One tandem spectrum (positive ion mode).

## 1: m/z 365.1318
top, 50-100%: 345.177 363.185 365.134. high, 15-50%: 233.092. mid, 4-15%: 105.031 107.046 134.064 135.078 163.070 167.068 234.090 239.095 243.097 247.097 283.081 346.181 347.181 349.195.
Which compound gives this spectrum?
Ion formula probably C20H22NaO5+. A better scan would help confirm this. Observed at 217 s.

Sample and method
Organism: Homo sapiens
Instrument: maXis
Preparation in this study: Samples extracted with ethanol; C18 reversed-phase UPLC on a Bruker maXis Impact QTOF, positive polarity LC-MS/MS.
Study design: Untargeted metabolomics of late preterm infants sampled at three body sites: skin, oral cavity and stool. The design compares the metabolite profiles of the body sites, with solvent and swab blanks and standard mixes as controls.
Material: feces
Clinical group: healthy late preterm infant
Method: C18 RP-UPLC maXis Impact positive mode
MassIVE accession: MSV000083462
